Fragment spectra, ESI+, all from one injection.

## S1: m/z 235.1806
86.096 = 999 C5H12N+
208.097 = 741
189.102 = 247
235.181 = 90 C14H23N2O+ (precursor)
135.056 = 72 C7H7N2O+
84.080 = 63 C5H10N+
206.785 = 54
179.983 = 51
83.013 = 48
-> Likely formula C14H22N2O ([M+H]+, ion C14H23N2O+). Class: Benzene and substituted derivatives. Estimated probability 0.82. Observed at 141 s.

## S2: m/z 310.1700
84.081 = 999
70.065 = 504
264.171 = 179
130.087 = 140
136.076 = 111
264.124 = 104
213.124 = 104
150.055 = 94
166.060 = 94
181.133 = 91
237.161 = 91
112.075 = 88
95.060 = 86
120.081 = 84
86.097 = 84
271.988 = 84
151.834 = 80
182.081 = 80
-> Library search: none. No formula scored well. Low-mass fragments fit 136.076 C8H10NO+, 130.087 C6H12NO2+, 120.081 C8H10N+, 95.060 C5H7N2+, 86.097 C5H12N+, 84.081 C5H10N+, 70.065 C4H8N+. Possible markers: 84.081 (lysine or pipecolate immonium), 70.065 (proline immonium). Observed at 30 s.

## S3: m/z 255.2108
255.211 = 999 C19H27+ (precursor)
199.148 = 106 C15H19+ (C4H8 lost)
237.164 = 103
147.117 = 93 C11H15+
185.132 = 84 C14H17+ (C5H10 lost)
159.117 = 81 C12H15+ (C7H12 lost)
173.133 = 80 C13H17+ (C6H10 lost)
95.085 = 72 C7H11+
145.101 = 71 C11H13+
228.049 = 65
121.101 = 63 C9H13+
81.070 = 60 C6H9+
-> Best ion formula, uncertain: C19H27+. Estimated probability 0.81. Observed at 264 s.

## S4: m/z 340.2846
60.045 = 999 C2H6NO+
340.285 = 669 C20H38NO3+ (precursor)
262.254 = 461 C18H32N+ (C2H6O3 lost)
280.264 = 358 C18H34NO+ (C2H4O2 lost)
102.055 = 203 C4H8NO2+
95.086 = 190 C7H11+
133.101 = 172 C10H13+
81.071 = 111 C6H9+
119.086 = 108 C9H11+
322.274 = 97 C20H36NO2+ (H2O lost)
245.226 = 88 C18H29+ (C2H9NO3 lost)
185.133 = 85 C14H17+
109.102 = 71 C8H13+
69.070 = 70 C5H9+
93.070 = 67 C7H9+
221.897 = 66
57.070 = 66 C4H9+
67.054 = 63 C5H7+
-> Tentatively the lipid Cer 20:2;O2 (C20H37NO3, [M+H]+). Estimated probability 0.59. Observed at 366 s.

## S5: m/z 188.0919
146.060 = 999
111.044 = 546 C6H7O2+ (C2H7NO2 lost)
69.034 = 448 C4H5O+
60.045 = 412 C2H6NO+
128.071 = 382 C6H10NO2+ (C2H4O2 lost)
83.049 = 373 C5H7O+
188.092 = 316 C8H14NO4+ (precursor)
170.061 = 229
118.065 = 185
86.060 = 177 C4H8NO+
129.054 = 166 C6H9O3+ (C2H5NO lost)
144.081 = 109
170.081 = 90 C8H12NO3+ (H2O lost)
88.022 = 72
110.060 = 57 C6H8NO+ (C2H6O3 lost)
100.076 = 56 C5H10NO+ (C3H4O3 lost)
90.991 = 46
-> The ion is C8H14NO4+. Estimated probability 1.00. Observed at 139 s.

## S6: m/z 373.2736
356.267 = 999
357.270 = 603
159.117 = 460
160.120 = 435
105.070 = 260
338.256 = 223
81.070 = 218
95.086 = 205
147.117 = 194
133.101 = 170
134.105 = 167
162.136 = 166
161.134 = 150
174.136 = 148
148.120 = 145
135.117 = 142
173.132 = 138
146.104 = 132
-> Best ion formula, uncertain: C24H37O3+. Much of the strong signal is not assigned to this ion. Observed at 280 s.

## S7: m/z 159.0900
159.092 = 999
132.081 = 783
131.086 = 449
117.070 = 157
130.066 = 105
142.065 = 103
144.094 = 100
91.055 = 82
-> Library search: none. No formula scored well. Low-mass fragments fit 142.065 C10H8N+, 132.081 C9H10N+, 131.086 C10H11+, 117.070 C9H9+, 91.055 C7H7+. Observed at 170 s.

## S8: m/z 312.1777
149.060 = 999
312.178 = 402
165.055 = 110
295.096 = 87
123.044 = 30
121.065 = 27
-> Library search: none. Candidate ion formulas, none certain: C14H27NNaO5+ 0.17. Observed at 179 s.

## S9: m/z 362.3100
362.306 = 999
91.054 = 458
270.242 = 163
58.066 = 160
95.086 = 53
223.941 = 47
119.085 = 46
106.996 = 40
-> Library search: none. No formula scored well. Low-mass fragments fit 119.085 C9H11+, 95.086 C7H11+, 91.054 C7H7+, 58.066 C3H8N+. Possible markers: 91.054 (benzyl or tropylium). Observed at 301 s.

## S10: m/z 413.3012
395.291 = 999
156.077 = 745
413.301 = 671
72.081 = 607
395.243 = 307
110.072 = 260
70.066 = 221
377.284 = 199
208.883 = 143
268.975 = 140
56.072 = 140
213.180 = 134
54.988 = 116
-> Best ion formula, uncertain: C22H41N2O5+. Another ion of the same compound would help confirm this. Observed at 198 s.

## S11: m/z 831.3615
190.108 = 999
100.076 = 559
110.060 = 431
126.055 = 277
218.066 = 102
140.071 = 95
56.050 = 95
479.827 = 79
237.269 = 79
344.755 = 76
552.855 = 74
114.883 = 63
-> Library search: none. No formula scored well. Low-mass fragments fit 140.071 C7H10NO2+, 126.055 C6H8NO2+, 110.060 C6H8NO+, 56.050 C3H6N+. Observed at 33 s.

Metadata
Organism: Mus musculus
Acquired on: Q Exactive
Run details: treatment: vehicle (borate-buffered saline); strain: C57BL/6N; time: day -1; social defeat: SD; method: C18 reverse phase, positive mode, Q Exactive; setting: chronic disruption of rhythms; latitude and longitude as deposited: 40.10 N, 107.25 W; material: feces
Title: ONR Primary - Stool
